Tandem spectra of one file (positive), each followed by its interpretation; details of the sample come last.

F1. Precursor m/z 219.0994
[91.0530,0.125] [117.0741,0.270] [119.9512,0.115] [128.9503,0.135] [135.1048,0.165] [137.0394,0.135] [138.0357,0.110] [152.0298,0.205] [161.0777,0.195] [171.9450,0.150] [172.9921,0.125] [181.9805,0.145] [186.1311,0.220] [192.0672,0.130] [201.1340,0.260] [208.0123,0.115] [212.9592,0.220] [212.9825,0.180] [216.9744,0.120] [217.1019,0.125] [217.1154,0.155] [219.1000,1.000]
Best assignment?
The ion is C11H16NaO3+. This ion alone may not settle the call. Much of the strong signal is not assigned to this ion. It comes off at 376 s.

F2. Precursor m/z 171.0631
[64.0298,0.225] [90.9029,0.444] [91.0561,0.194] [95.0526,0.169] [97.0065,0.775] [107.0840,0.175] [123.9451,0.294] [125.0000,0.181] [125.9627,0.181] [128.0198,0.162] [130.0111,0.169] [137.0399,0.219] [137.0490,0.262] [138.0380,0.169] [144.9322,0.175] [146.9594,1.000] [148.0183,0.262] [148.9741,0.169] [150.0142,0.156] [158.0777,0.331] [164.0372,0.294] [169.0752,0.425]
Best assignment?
No confident formula. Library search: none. It comes off at 70 s.

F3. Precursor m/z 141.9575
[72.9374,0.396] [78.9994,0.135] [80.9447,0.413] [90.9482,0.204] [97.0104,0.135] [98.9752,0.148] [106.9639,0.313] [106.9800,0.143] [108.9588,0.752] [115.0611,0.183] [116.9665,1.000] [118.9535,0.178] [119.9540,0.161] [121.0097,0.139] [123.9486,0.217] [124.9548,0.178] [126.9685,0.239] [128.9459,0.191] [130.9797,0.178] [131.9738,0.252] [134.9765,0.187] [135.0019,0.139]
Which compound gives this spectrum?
Reads as inorganic or metal-containing ion. Estimated probability 0.65. It comes off at 27 s.

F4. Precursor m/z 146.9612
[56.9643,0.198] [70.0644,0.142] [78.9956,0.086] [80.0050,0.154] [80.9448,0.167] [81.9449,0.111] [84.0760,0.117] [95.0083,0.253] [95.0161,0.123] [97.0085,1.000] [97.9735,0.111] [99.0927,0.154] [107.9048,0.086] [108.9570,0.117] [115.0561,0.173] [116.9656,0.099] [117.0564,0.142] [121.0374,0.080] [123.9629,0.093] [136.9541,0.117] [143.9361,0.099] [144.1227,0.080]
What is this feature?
No confident formula. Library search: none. It comes off at 294 s.

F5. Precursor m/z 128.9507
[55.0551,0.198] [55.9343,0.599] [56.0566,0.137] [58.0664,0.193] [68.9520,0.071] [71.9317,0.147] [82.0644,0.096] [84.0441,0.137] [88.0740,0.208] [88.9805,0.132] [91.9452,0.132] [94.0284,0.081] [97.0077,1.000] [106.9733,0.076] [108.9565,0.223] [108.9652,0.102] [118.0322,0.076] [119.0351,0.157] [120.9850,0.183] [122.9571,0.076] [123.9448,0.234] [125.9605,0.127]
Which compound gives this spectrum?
Best ion formula, uncertain: C2H3Cl2O2+. A better scan would help confirm this. Much of the strong signal is not assigned to this ion. It comes off at 172 s.

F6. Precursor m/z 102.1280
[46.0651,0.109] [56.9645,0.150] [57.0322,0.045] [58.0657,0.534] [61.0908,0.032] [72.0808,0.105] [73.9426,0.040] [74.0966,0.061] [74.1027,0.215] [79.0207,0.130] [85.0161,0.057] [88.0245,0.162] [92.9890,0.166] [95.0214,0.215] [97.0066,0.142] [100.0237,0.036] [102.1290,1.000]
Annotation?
Best ion formula, uncertain: C6H16N+. It comes off at 406 s.

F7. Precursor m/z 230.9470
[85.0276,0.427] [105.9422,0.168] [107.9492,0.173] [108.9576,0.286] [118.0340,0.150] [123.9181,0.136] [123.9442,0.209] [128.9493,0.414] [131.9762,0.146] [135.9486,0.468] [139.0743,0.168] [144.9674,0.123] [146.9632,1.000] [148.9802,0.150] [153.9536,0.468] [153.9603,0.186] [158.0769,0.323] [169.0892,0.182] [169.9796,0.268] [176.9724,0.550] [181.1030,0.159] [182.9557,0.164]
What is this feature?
Reads as inorganic or metal-containing ion. Estimated probability 0.65. It comes off at 71 s.

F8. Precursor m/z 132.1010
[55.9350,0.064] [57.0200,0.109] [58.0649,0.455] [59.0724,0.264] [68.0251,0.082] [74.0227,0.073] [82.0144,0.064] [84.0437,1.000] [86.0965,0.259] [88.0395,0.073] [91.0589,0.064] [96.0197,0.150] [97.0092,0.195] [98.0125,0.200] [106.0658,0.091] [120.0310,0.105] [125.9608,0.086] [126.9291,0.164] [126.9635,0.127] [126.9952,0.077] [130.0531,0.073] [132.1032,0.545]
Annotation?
Best ion formula, uncertain: C6H14NO2+. Estimated probability 0.69. It comes off at 57 s.
Peaks: m/z 58.0649 C3H8N+; m/z 74.0227 C2H4NO2+; m/z 84.0437 C4H6NO+; m/z 86.0965 C5H12N+; m/z 88.0395 C3H6NO2+; m/z 132.1032 C6H14NO2+ precursor

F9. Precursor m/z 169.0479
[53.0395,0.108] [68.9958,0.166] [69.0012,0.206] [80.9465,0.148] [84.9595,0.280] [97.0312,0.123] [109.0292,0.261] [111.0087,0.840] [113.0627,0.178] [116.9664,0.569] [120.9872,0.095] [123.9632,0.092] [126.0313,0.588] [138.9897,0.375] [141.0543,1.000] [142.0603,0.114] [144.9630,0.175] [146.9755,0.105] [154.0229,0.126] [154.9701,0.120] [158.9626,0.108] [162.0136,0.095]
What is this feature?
Losses from the precursor: CO to 141.0543. Fragments with one fitting formula: 53.0395 C4H5+. No confident formula. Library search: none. It comes off at 226 s.

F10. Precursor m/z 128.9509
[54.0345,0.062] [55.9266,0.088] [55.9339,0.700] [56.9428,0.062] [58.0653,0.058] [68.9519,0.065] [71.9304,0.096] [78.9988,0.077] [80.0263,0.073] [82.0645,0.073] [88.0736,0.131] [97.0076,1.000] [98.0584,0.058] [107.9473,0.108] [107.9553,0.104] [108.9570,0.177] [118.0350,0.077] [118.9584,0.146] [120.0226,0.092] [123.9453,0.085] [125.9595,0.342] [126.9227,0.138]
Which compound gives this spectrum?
Best ion formula, uncertain: C2H3Cl2O2+. A better scan would help confirm this. Much of the strong signal is not assigned to this ion. It comes off at 25 s.

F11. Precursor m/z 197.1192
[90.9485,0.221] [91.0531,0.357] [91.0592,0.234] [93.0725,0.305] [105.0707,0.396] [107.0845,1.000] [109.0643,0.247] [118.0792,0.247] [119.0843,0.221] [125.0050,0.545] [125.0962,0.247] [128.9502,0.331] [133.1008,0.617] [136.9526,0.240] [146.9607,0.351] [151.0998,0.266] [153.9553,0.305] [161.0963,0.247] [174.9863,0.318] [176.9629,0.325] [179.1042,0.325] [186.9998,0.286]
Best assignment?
Fragments with one fitting formula: 125.0962 C8H13O+, 105.0707 C8H9+. No confident formula. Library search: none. It comes off at 400 s.

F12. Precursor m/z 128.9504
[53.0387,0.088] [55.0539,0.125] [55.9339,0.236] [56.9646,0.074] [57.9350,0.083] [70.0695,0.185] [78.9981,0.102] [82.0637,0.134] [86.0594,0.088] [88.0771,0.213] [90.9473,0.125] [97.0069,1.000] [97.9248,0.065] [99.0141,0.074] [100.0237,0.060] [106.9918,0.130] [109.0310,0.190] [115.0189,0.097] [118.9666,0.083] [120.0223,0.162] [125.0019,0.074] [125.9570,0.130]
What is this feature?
Best ion formula, uncertain: C2H3Cl2O2+. Much of the strong signal is not assigned to this ion. It comes off at 399 s.

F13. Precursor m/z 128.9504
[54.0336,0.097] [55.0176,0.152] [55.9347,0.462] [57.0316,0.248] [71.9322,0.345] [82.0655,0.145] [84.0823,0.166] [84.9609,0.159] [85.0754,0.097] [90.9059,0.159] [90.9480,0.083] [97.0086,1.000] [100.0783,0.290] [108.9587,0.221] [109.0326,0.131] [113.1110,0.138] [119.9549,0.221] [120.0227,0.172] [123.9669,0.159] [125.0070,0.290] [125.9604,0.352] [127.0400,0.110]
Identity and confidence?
Losses from the precursor: CO2 to 84.9609. No confident formula. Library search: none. It comes off at 283 s.

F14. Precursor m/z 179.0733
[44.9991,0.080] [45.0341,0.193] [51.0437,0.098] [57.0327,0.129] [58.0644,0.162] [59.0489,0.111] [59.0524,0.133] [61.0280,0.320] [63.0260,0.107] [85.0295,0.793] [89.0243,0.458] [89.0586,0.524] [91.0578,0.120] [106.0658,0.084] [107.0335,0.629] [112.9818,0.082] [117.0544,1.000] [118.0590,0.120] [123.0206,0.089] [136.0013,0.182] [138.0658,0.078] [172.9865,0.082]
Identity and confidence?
Likely formula C7H14O3S ([M+H]+, ion C7H15O3S+). It comes off at 51 s.

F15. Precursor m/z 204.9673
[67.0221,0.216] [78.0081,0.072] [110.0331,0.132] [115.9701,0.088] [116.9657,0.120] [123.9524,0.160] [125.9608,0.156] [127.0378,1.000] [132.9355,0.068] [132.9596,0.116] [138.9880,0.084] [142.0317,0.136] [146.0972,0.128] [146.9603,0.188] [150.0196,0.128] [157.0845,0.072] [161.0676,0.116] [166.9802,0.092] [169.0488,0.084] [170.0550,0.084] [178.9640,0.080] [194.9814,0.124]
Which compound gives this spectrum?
No confident formula. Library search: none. It comes off at 121 s.

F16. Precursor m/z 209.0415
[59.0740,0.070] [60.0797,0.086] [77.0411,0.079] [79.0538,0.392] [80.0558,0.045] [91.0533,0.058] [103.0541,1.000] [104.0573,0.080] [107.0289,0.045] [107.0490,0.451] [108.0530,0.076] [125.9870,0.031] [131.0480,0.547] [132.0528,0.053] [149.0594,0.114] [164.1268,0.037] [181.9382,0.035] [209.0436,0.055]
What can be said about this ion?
Likely formula C8H10O5 ([M+Na]+, ion C8H10NaO5+). This ion alone may not settle the call. Estimated probability 0.70. It comes off at 95 s.
Peaks: m/z 79.0538 C6H7+; m/z 91.0533 C7H7+; m/z 107.0490 C7H7O+; m/z 209.0436 C8H10NaO5+ precursor

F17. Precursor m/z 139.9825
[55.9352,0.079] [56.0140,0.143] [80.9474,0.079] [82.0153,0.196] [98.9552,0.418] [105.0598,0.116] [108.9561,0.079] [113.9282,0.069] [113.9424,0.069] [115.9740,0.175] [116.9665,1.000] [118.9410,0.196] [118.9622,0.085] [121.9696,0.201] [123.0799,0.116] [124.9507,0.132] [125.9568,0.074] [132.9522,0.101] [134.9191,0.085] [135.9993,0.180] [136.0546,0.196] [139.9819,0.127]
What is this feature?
Reads as inorganic or metal-containing ion. Estimated probability 0.65. It comes off at 373 s.

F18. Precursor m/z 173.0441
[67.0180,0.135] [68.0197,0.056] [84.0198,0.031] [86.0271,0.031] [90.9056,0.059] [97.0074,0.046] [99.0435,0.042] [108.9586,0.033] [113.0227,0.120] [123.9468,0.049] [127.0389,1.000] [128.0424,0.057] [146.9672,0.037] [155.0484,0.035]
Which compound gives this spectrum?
Likely formula C7H8O5 ([M+H]+, ion C7H9O5+). Estimated probability 0.85. It comes off at 57 s.
Peaks: m/z 67.0180 C4H3O+; m/z 99.0435 C5H7O2+; m/z 113.0227 C5H5O3+; m/z 127.0389 C6H7O3+

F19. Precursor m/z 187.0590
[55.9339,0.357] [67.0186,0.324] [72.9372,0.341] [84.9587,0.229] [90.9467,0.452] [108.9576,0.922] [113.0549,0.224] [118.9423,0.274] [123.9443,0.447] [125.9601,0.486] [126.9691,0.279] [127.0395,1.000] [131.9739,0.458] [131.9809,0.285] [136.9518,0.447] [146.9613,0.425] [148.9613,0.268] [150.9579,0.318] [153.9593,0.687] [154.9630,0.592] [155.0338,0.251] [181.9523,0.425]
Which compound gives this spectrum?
Best ion formula, uncertain: C8H11O5+. A better scan would help confirm this. Much of the strong signal is not assigned to this ion. It comes off at 152 s.

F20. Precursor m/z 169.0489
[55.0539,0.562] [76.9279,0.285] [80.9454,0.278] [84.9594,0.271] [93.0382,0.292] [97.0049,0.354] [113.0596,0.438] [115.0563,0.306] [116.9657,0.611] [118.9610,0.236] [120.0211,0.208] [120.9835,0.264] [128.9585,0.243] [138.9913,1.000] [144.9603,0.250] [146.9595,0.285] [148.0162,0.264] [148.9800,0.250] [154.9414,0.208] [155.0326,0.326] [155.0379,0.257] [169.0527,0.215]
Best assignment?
Best ion formula, uncertain: C8H9O4+. Much of the strong signal is not assigned to this ion. It comes off at 98 s.

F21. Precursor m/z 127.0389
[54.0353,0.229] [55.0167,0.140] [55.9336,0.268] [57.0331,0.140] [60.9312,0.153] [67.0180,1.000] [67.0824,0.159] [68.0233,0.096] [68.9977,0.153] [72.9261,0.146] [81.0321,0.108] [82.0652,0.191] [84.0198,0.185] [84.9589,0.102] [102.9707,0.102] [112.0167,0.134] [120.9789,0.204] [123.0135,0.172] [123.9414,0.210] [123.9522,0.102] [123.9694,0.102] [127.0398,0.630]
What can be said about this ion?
The ion is C6H7O3+. It comes off at 105 s.

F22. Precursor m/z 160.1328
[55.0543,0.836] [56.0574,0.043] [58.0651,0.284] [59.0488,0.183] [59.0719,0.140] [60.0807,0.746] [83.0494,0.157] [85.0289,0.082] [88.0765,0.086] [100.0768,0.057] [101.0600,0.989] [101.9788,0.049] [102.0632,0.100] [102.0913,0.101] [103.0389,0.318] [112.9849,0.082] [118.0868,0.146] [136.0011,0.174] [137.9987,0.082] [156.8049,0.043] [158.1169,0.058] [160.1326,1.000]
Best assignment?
Tentatively (2-hydroxy-4-oxopentyl)-trimethylazanium, CC(=O)CC(O)C[N+](C)(C)C (C8H18NO2, [M]+). Class: Organonitrogen compounds. Estimated probability 0.53. It comes off at 49 s.
Possible structures (probability): 0.53 (2-hydroxy-4-oxopentyl)-trimethylazanium, CC(=O)CC(O)C[N+](C)(C)C as [M]+; 0.04 4-aminovaleric acid betaine, CC(CCC(=O)[O-])[N+](C)(C)C as [M+H]+; 0.43 none of these
Peaks: m/z 55.0543 C4H7+; m/z 58.0651 C3H8N+; m/z 59.0488 C3H7O+; m/z 60.0807 C3H10N+; m/z 83.0494 C5H7O+; m/z 85.0289 C4H5O2+; m/z 88.0765 C4H10NO+; m/z 101.0600 C5H9O2+; m/z 102.0913 C5H12NO+; m/z 118.0868 C5H12NO2+; m/z 160.1326 C8H18NO2+ precursor

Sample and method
Source: Dictyotales
MS platform: UHPLC-ESI-MS qTof
Study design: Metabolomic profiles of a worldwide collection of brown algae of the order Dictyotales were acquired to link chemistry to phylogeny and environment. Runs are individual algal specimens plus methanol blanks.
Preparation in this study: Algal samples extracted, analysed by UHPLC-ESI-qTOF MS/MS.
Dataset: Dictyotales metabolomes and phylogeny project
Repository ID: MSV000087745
